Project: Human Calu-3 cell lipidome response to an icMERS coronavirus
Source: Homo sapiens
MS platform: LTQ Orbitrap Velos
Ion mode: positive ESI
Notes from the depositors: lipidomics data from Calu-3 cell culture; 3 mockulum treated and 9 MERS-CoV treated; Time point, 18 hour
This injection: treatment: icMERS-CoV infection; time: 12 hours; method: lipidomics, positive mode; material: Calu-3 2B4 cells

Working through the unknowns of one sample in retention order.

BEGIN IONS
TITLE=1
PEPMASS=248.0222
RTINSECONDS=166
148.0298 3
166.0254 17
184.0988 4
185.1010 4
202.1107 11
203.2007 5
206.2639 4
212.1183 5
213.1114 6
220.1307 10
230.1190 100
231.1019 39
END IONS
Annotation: Ion formula probably C8H10NO6S+. This scan alone may not settle the call. Some main peaks are unassigned, so the spectrum may be mixed.

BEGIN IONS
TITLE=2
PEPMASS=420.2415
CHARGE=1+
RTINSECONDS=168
108.9954 10 C2H5O3S+
121.0648 58 C8H9O+
153.0218 82 C4H9O4S+
165.0912 14 C10H13O2+
197.0480 29 C6H13O5S+
291.0901 100 C12H19O6S+
END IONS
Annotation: [M+NH4]+ of C20H34O6S; a weak lead is entsufon, CC(C)(C)CC(C)(C)c1ccc(OCCOCCOCCS(=O)(=O)O)cc1 or something close to it. Likely class: Benzene and substituted derivatives. Estimated probability 0.53.
Structure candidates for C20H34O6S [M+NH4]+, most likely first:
0.49 entsufon, CC(C)(C)CC(C)(C)c1ccc(OCCOCCOCCS(=O)(=O)O)cc1
0.51 other

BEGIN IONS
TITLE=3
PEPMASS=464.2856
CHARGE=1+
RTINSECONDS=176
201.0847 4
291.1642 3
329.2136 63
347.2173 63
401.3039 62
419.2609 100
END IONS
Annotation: Ion formula probably C22H42NO9+. This scan alone may not settle the call.

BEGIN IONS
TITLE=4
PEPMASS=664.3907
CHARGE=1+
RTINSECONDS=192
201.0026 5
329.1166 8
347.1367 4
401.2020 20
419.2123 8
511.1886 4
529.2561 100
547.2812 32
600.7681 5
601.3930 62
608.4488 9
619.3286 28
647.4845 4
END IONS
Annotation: Ion formula probably C32H58NO13+. This scan alone may not settle the call.

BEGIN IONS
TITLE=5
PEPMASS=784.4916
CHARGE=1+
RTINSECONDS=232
117.0908 4 C6H13O2+
131.0704 6 C6H11O3+
133.0860 100 C6H13O3+
175.0970 3
177.1123 20 C8H17O4+
END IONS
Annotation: [M+NH4]+ of C34H70O18; best candidate, uncertain: HO-PEG17-OH, OCCOCCOCCOCCOCCOCCOCCOCCOCCOCCOCCOCCOCCOCCOCCOCCOCCO. Likely class: Organooxygen compounds. Estimated probability 0.56.
Structure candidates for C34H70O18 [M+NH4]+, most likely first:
0.56 HO-PEG17-OH, OCCOCCOCCOCCOCCOCCOCCOCCOCCOCCOCCOCCOCCOCCOCCOCCOCCO
0.44 other

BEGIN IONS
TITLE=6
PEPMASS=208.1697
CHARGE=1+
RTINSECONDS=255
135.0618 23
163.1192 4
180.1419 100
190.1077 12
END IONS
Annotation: Ion formula C13H22NO+; adduct and structure open. This scan alone may not settle the call. Some main peaks are unassigned, so the spectrum may be mixed.

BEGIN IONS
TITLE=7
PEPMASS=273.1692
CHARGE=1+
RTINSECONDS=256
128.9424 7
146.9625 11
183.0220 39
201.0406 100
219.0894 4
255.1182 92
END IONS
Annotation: Ion formula probably C14H25O5+. This ion alone may not settle the call. Some main peaks are unassigned, so the spectrum may be mixed.

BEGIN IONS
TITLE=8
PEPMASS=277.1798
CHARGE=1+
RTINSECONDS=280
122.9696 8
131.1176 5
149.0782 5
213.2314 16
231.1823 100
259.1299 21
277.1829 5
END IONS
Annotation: Ion formula C17H25O3+; adduct and structure open. This scan alone may not settle the call. Some main peaks are unassigned, so the spectrum may be mixed.

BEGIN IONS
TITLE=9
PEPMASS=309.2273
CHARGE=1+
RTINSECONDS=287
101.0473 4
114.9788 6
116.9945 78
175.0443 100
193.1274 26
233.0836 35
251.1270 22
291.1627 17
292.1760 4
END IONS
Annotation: Ion formula C15H33O6+; adduct and structure open. This scan alone may not settle the call. Some main peaks are unassigned, so the spectrum may be mixed.

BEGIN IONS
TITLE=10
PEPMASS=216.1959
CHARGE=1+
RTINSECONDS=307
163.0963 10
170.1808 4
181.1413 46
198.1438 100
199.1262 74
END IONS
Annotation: Ion formula probably C12H26NO2+. Some main peaks are unassigned, so the spectrum may be mixed.

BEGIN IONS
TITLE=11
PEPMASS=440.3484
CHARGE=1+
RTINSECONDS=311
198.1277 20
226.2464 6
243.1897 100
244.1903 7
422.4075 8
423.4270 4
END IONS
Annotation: Ion formula probably C24H46N3O4+. This scan alone may not settle the call. Some main peaks are unassigned, so the spectrum may be mixed.

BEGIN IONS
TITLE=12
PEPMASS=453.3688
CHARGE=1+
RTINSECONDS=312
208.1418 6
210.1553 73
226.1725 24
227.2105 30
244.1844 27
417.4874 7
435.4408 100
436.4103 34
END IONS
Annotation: Ion formula probably C26H49N2O4+. This scan alone may not settle the call. Some main peaks are unassigned, so the spectrum may be mixed.

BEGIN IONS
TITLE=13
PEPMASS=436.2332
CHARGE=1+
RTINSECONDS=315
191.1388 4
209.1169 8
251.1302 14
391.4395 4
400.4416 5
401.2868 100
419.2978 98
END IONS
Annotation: Ion formula C23H34NO7+; adduct and structure open. This scan alone may not settle the call. Some main peaks are unassigned, so the spectrum may be mixed.

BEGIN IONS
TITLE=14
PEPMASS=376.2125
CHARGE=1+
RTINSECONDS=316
191.0461 31
209.0812 100 C11H13O4+
341.2156 4
358.3898 6
359.2118 44
END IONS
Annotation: Likely Bisphenol A (2,3-dihydroxypropyl) glycidyl ether, CC(C)(c1ccc(OCC(O)CO)cc1)c1ccc(OCC2CO2)cc1 (C21H26O5, [M+NH4]+). Likely class: Benzene and substituted derivatives. This scan alone may not settle the call. Estimated probability 0.82.
Structure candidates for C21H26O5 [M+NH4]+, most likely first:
0.82 Bisphenol A (2,3-dihydroxypropyl) glycidyl ether, CC(C)(c1ccc(OCC(O)CO)cc1)c1ccc(OCC2CO2)cc1
0.18 other

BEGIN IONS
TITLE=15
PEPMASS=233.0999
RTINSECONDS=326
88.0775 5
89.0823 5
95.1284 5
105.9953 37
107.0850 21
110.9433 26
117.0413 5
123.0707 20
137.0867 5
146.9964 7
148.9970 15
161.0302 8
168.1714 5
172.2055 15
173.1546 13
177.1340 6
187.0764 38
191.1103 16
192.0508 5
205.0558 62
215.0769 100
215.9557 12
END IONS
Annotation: Small ions: 107.0850 C8H11+.

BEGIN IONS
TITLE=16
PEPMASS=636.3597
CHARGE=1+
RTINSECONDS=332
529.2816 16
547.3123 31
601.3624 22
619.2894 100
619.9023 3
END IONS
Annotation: Ion formula C30H54NO13+; adduct and structure open. This scan alone may not settle the call. Some main peaks are unassigned, so the spectrum may be mixed.

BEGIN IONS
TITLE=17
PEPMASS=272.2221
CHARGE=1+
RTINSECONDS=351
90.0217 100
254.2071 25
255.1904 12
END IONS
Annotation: Ion formula probably C15H30NO3+. Some main peaks are unassigned, so the spectrum may be mixed.

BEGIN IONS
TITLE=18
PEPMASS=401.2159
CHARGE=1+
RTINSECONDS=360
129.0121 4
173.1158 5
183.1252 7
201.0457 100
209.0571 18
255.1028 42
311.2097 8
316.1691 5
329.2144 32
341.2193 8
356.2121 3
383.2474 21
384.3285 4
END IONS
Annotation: Ion formula C20H33O8+; adduct and structure open. This scan alone may not settle the call. Some main peaks are unassigned, so the spectrum may be mixed.

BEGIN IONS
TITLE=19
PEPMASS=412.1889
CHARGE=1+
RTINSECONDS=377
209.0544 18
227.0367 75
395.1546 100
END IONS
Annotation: Ion formula C21H31ClNO5+; adduct and structure open. This scan alone may not settle the call. Some main peaks are unassigned, so the spectrum may be mixed.

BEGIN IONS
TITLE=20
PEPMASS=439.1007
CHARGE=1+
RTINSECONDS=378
163.0392 5 C9H7O3+
193.0495 3
196.1700 4
207.0655 100 C11H11O4+
210.1856 6
237.0760 62 C12H13O5+
293.2054 4
294.2082 3
381.1662 3
439.1005 69 C21H20NaO9+ precursor
END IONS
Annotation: Ion C21H20NaO9+, likely [M+Na]+ of C21H20O9; structure open. Estimated probability 0.85.
Structure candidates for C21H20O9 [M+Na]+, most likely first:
0.51 COC(=O)c1ccc(C(=O)OCCOC(=O)c2ccc(C(=O)OCCO)cc2)cc1
0.03 COC(=O)c1ccccc1C(=O)OCCOC(=O)c1ccccc1C(=O)OCCO (in silico)
0.46 other

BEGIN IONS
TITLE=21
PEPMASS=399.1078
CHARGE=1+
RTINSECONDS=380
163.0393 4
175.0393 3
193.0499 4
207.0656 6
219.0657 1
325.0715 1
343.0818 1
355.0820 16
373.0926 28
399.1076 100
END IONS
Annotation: Candidate ion formulas, none certain: C21H19O8+ 0.70. If C21H19O8+: fragment formulas: 373.0926 C19H17O8+, 355.0820 C19H15O7+, 343.0818 C18H15O7+, 325.0715 C18H13O6+, 219.0657 C12H11O4+, 207.0656 C11H11O4+, 193.0499 C10H9O4+, 175.0393 C10H7O3+, 163.0393 C9H7O3+.

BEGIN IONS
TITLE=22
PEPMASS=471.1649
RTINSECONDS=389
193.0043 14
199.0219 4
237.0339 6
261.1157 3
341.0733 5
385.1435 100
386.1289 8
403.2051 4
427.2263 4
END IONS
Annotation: Candidate ion formulas, none certain: C22H29N2NaO6P+ 0.46.
